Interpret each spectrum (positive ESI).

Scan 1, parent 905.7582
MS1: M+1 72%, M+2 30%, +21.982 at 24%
strong (>30%): 905.7579 [precursor]
medium (5-30%): 95.0856 [C7H11+] 579.5334 601.5142 621.4857 [C39H66NaO4+] 649.5162 [C41H70NaO4+]
weak (<5%): 67.0542 [C5H7+] 69.0698 [C5H9+] 71.0855 [C5H11+] 81.0699 [C6H9+] 83.0859 [C6H11+] 85.1011 [C6H13+] 91.0540 [C7H7+] 93.0700 [C7H9+] 97.1012 [C7H13+] 109.1013 [C8H13+] 123.1167 [C9H15+] 313.2710 327.2301 [C20H32NaO2+] 341.3042 [C21H41O3+] 599.5034 627.5336
Assignment: Tentative composition C57H102NaO6+. Elutes at 17.0 min. CE 32.

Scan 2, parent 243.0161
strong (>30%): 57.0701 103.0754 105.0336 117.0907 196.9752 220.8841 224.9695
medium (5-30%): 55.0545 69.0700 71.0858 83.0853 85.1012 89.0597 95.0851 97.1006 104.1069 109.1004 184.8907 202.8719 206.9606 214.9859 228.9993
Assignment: Reads as inorganic or metal-containing ion. This scan alone may not settle the call. Confidence 0.78. The spectrum may be mixed. Elutes at 17.0 min. CE 32.

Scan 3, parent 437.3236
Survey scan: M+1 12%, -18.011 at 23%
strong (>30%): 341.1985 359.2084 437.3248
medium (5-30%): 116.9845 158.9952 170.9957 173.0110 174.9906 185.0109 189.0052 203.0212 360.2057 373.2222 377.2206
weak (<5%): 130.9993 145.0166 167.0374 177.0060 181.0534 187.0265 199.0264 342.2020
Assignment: Tentative composition C24H46NaO5+. This ion alone may not settle the call. Elutes at 17.0 min. CE 32.

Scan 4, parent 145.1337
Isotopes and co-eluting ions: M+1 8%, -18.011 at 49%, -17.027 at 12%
strong (>30%): 145.1335 [precursor]
medium (5-30%): 88.0758 [C4H10NO+ loss of C3H7N] 143.1181
weak (<5%): 58.0656 [C3H8N+ loss of C4H9NO] 67.9349 70.0649 [C4H8N+ loss of C3H9NO] 83.9296 84.0804 [C5H10N+ loss of C2H7NO] 84.9596 86.0600 [C4H8NO+ loss of C3H9N] 86.0964 [C5H12N+ loss of C2H5NO] 87.0438 98.0834 100.0757 [C5H10NO+ loss of C2H7N] 101.1069 [C5H13N2+ loss of C2H4O] 102.9479 104.0704 113.0724 117.0701 118.0644 119.9507 131.9513
Assignment: [M+H]+ of C7H16N2O, probably 2-(4-methylpiperazin-1-yl)ethanol, CN1CCN(CCO)CC1. Confidence 0.73. Elutes at 17.0 min. CE 32.
Structure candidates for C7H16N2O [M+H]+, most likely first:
0.73 2-(4-methylpiperazin-1-yl)ethanol, CN1CCN(CCO)CC1
0.27 something else

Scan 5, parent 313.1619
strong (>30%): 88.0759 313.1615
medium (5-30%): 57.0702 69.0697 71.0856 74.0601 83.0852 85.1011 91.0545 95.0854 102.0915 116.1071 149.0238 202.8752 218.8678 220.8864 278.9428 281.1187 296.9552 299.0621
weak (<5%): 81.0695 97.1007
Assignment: Fragments with one fitting formula: 116.1071 C6H14NO+, 102.0915 C5H12NO+, 97.1007 C7H13+, 95.0854 C7H11+, 91.0545 C7H7+, 88.0759 C4H10NO+, 85.1011 C6H13+, 83.0852 C6H11+, 81.0695 C6H9+, 74.0601 C3H8NO+, 71.0856 C5H11+, 69.0697 C5H9+, 57.0702 C4H9+. Often a marker: 91.0545 (benzyl or tropylium); isomers are possible. The spectrum may be mixed. Elutes at 17.0 min. CE 32.

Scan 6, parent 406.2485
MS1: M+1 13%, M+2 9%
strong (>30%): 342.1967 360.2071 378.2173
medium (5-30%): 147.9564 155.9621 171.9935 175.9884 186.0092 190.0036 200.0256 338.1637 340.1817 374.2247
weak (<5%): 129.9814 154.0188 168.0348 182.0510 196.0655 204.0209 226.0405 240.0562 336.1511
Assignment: Neutral losses: C2H4 to 378.2173, C2H6O to 360.2071. Elutes at 17.0 min. CE 32.

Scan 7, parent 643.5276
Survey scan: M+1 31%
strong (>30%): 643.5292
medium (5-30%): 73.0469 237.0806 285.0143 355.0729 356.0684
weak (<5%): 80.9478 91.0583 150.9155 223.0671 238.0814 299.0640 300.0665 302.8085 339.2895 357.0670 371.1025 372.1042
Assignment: Reads as siloxane background ion. Confidence 0.95. Elutes at 17.0 min. CE 32.

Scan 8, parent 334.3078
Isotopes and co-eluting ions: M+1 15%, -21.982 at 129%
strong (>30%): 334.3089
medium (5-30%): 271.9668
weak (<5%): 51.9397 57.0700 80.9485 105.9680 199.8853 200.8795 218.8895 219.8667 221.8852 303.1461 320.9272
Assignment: The ion is C20H41NNaO+. This ion alone may not settle the call. Elutes at 17.0 min. CE 32.

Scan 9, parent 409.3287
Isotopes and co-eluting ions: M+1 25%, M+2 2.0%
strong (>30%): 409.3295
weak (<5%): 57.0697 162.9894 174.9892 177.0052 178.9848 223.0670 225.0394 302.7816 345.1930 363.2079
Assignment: Tentative composition C23H46NaO4+. This ion alone may not settle the call. Elutes at 17.0 min. CE 32.

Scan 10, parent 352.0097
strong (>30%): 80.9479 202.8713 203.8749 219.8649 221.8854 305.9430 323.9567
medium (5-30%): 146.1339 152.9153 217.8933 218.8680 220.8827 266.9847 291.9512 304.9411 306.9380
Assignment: Reads as inorganic or metal-containing ion. Confidence 0.80. The spectrum may be mixed. Elutes at 17.0 min. CE 32.

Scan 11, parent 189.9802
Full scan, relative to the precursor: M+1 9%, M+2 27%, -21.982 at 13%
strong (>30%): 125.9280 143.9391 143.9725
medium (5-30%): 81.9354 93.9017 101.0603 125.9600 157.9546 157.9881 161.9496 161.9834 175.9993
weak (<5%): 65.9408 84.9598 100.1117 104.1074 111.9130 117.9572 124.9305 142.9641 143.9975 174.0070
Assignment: Reads as inorganic or metal-containing ion. Confidence 0.80. Elutes at 17.0 min. CE 32.

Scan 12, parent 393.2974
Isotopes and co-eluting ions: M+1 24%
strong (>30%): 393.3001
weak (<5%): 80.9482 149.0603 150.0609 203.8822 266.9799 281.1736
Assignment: Tentative composition C22H42NaO4+. This scan alone may not settle the call. Elutes at 17.0 min. CE 32.

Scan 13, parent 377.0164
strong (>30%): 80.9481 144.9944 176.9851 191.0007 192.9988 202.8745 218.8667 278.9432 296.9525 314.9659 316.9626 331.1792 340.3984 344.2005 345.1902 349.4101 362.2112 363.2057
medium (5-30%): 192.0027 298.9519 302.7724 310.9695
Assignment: Reads as inorganic or metal-containing ion. This scan alone may not settle the call. Confidence 0.78. Elutes at 17.0 min. CE 32.

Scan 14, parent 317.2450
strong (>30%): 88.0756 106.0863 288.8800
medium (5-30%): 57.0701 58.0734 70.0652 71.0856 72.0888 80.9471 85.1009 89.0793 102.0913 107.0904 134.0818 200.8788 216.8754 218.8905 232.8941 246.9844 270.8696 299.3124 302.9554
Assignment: Fragments with one fitting formula: 134.0818 C5H12NO3+, 106.0863 C4H12NO2+, 102.0913 C5H12NO+, 88.0756 C4H10NO+, 85.1009 C6H13+, 71.0856 C5H11+, 70.0652 C4H8N+, 57.0701 C4H9+. Often a marker: 70.0652 (proline immonium); isomers are possible. The spectrum may be mixed. Elutes at 17.0 min. CE 32.

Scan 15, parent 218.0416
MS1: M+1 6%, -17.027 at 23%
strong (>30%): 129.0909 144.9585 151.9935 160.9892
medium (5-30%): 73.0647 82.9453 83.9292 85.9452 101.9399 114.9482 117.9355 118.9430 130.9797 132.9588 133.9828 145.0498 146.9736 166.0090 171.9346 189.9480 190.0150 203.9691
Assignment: Reads as inorganic or metal-containing ion. Confidence 0.80. Elutes at 17.0 min. CE 32.

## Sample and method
Organism: Homo sapiens
MS platform: Thermo Q Exactive HF-X Orbitrap
Sample: clinical group: normal semen quality; birth outcome: Live birth; material: seminal plasma; seminal quality: NSQ; chromatography: Reversed phase; Acquity UPLC HSS T3 C18 (100 x 2.1mm, 1.8um)
Dataset: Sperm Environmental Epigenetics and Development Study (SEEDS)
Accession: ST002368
